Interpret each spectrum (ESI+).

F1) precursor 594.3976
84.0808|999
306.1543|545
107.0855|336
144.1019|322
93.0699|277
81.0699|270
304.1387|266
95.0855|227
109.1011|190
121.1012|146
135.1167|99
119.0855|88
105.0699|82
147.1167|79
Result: Candidate ion formulas, none certain: C33H56NO8+ (score 0.87, explains 100%). If C33H56NO8+: peaks explained: 306.1543 C13H24NO7+, 304.1387 C13H22NO7+, 147.1167 C11H15+, 135.1167 C10H15+, 121.1012 C9H13+, 119.0855 C9H11+, 109.1011 C8H13+, 107.0855 C8H11+, 105.0699 C8H9+, 95.0855 C7H11+, 93.0699 C7H9+, 81.0699 C6H9+. Retention 5.1 min.

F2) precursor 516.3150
121.1010|999 "C9H13+"
127.0390|895 "C6H7O3+"
81.0699|891 "C6H9+"
189.1635|734 "C14H21+"
109.0283|668 "C6H5O2+"
95.0854|629 "C7H11+"
119.0857|544 "C9H11+"
97.0284|514 "C5H5O2+"
149.1325|379 "C11H17+"
107.0856|354 "C8H11+"
159.1172|352 "C12H15+"
161.1326|343 "C12H17+"
133.1013|332 "C10H13+"
109.1011|320 "C8H13+"
Result: Ion formula probably C26H46NO9+. Estimated probability 0.70. Retention 5.1 min.

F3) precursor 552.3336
395.2939|999 "C27H39O2+"
516.3137|526 "C30H46NO4S+ loss of 2 H2O"
427.2671|316 "C27H39O2S+"
377.2840|303 "C27H37O+"
498.3028|300 "C30H44NO3S+ loss of 3 H2O"
175.1483|293 "C13H19+"
201.1640|278 "C15H21+"
161.1328|254 "C12H17+"
241.1950|218 "C18H25+"
255.2105|145 "C19H27+"
534.3263|129 "C30H48NO5S+ loss of H2O"
95.0857|128 "C7H11+"
215.1792|119 "C16H23+"
187.1482|118 "C14H19+"
Result: Ion formula probably C30H50NO6S+. Estimated probability 0.87. Retention 5.3 min.

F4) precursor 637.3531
637.3552|999 "precursor"
347.0937|138 "C12H20NaO10+"
491.2977|133 "C26H44NaO7+"
185.0419|12 "C6H10NaO5+"
331.1023|11 "C14H19O9+"
349.1082|10
566.4028|9
201.0364|9 "C6H10NaO6+"
242.8437|9
71.9456|7
Result: C32H54NaO11+; most likely C32H54O11 as [M+Na]+. No structure assigned. Another ion of the same compound would help confirm this. Estimated probability 0.85. Retention 5.4 min.

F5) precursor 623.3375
333.0788|999 "C11H18NaO10+"
335.0946|605 "C11H20NaO10+"
201.0368|105 "C6H10NaO6+"
623.3394|84 "precursor"
Result: Ion formula probably C31H52NaO11+. Class: Prenol lipids. Estimated probability 0.82. Retention 5.5 min.

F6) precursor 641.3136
141.0181|999 "C6H5O4+"
271.2421|882 "C20H31+"
109.1012|472 "C8H13+"
215.1792|403 "C16H23+"
163.1481|400 "C12H19+"
149.1324|384 "C11H17+"
95.0856|380 "C7H11+"
175.1483|358 "C13H19+"
161.1326|352 "C12H17+"
121.1013|347 "C9H13+"
81.0700|346 "C6H9+"
189.1636|345 "C14H21+"
123.1169|326 "C9H15+"
133.1012|273 "C10H13+"
Result: Ion formula probably C32H49O13+. Estimated probability 0.78. Retention 5.6 min.

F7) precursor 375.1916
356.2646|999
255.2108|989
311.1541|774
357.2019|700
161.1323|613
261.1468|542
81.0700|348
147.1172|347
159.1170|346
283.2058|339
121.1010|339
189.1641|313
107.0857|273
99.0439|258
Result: Fragments with one fitting formula: 161.1323 C12H17+, 159.1170 C12H15+, 147.1172 C11H15+, 121.1010 C9H13+, 107.0857 C8H11+, 99.0439 C5H7O2+, 81.0700 C6H9+. Retention 5.4 min.

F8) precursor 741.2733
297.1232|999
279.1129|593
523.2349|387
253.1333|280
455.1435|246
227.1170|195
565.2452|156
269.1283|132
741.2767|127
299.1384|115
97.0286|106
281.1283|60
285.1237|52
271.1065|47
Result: Mass differences fit C6H8O6 to 565.2452. Fragments with one fitting formula: 97.0286 C5H5O2+. Retention 5.4 min.

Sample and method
Sample origin: Ursus arctos
Acquired on: Q Exactive
Sample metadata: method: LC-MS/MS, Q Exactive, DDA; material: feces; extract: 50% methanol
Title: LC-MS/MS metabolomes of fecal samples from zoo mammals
